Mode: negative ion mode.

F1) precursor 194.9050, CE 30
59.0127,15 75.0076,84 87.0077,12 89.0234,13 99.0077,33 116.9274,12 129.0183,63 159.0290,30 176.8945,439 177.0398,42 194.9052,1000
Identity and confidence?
Likely inorganic or metal-containing ion. This scan alone may not settle the call. It comes off at 654 s.

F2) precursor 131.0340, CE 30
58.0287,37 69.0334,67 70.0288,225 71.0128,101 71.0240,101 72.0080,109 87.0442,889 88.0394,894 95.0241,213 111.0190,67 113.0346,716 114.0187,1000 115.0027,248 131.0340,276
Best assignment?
The ion is C5H7O4-. Much of the strong signal is not assigned to this ion. The spectrum may be mixed. It comes off at 651 s.

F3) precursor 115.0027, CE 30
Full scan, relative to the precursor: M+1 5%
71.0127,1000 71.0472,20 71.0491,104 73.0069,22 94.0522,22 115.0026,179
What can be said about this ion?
Mass differences fit CO2 to 71.0127. It comes off at 651 s.

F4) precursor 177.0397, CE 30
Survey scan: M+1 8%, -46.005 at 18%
59.0127,415(C2H3O2-) 71.0492,187(C4H7O-) 73.0284,422(C3H5O2-) 75.0327,204 87.0077,652(C3H3O3- (loss of C3H6O3)) 99.0078,215(C4H3O3- (loss of C2H6O3)) 109.0397,165 115.0391,760(C5H7O3- (loss of CH2O3)) 117.0184,228(C4H5O4- (loss of C2H4O2)) 117.0429,732 135.0554,466 159.0291,171(C6H7O5- (loss of H2O)) 161.0333,224 161.0447,1000
Best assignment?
The ion is C6H9O6-. It comes off at 652 s.

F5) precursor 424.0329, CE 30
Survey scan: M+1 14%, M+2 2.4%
78.9579,1000(O3P-) 134.0462,23 388.0118,62 406.0225,317
Identity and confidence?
Likely formula C11H16N5O9PS ([M-H]-, ion C11H15N5O9PS-). It comes off at 655 s.
Possible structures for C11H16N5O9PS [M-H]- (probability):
Nc1ncnc2c1ncn2C1OC(COP(=O)(O)CS(=O)(=O)O)C(O)C1O: 21%
Nc1ncnc2c1ncn2C1OC(COS(=O)(=O)CP(=O)(O)O)C(O)C1O (in silico): 3%
not listed: 76%

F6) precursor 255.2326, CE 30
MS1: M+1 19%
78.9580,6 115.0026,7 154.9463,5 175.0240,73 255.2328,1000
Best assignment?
Likely formula C16H32O2 ([M-H]-, ion C16H31O2-). It comes off at 657 s.

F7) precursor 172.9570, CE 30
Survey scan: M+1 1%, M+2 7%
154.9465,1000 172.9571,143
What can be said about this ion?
Likely inorganic or metal-containing ion. This scan alone may not settle the call. It comes off at 656 s.

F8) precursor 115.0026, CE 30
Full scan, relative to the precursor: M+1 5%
59.0127,23 70.9738,26 71.0127,1000(C3H3O2- (loss of CO2)) 71.0491,177 83.9565,21 115.0026,168(C4H3O4- precursor)
Best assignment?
[M-H]- of C4H4O4; best candidate, uncertain: Fumaric acid, O=C(O)C=CC(=O)O. It comes off at 654 s.
Possible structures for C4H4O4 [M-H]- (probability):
Fumaric acid, O=C(O)C=CC(=O)O: 56%
5,5-dihydroxyfuran-2-one, O=C1C=CC(O)(O)O1: 4%
not listed: 40%

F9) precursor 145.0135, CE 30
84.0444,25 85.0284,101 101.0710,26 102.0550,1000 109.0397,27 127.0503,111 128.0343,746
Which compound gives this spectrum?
Not annotated. The spectrum may be mixed. It comes off at 654 s.

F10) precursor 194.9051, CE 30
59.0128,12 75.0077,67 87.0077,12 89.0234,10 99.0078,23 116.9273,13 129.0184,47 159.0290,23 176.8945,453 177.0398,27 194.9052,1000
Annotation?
Likely inorganic or metal-containing ion. This scan alone may not settle the call. It comes off at 650 s.

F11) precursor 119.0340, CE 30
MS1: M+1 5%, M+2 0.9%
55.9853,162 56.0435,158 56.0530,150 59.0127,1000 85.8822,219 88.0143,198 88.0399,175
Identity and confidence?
Possibly a dimer of the ion at 59.0127. Mass differences fit C2H4O2 to 59.0127. It comes off at 653 s.

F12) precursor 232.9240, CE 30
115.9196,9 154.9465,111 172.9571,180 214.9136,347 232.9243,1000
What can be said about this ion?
Likely inorganic or metal-containing ion. It comes off at 654 s.

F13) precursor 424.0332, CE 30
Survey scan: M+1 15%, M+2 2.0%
78.9580,1000(O3P-) 80.9622,74 134.0463,288(C5H4N5-) 158.9246,224 272.9566,48 328.0450,77 390.0113,29 406.0223,45(C11H13N5O8PS- (loss of H2O)) 408.0208,201
Best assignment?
Ion formula probably C11H15N5O9PS-. This scan alone may not settle the call. It comes off at 656 s.
Possible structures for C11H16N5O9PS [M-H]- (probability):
Nc1ncnc2c1ncn2C1OC(COP(=O)(O)CS(=O)(=O)O)C(O)C1O: 13%
not listed: 87%

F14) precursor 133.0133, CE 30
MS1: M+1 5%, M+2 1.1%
71.0127,297(C3H3O2- (loss of CH2O3)) 72.9920,63(C2HO3- (loss of C2H4O2)) 89.0234,55(C3H5O3- (loss of CO2)) 115.0027,1000(C4H3O4- (loss of H2O)) 133.0133,490(C4H5O5- precursor)
Which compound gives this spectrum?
[M-H]- of C4H6O5; best candidate, uncertain: Malic acid, O=C(O)CC(O)C(=O)O. Likely class: Hydroxy acids and derivatives. It comes off at 652 s.
Possible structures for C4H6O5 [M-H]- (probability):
Malic acid, O=C(O)CC(O)C(=O)O: 55%
2,3-dihydroxy-4-oxobutanoic acid, O=CC(O)C(O)C(=O)O: 3%
not listed: 42%

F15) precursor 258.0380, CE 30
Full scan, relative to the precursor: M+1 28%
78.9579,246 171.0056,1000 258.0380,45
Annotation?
Not annotated. It comes off at 655 s.

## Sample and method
Organism or sample type: Mus musculus
Mass spectrometer: Thermo Q Exactive HF-X Orbitrap
This injection: method: HILIC negative mode; genotype: hepatic Pptc7 knockout; treatment: fasting 18 h; material: Liver; extract: acetonitrile/methanol/water 4/4/2; chromatography: HILIC; Merck ZIC-HILIC (2.1x100 mm, 3.5 μm)
Dataset: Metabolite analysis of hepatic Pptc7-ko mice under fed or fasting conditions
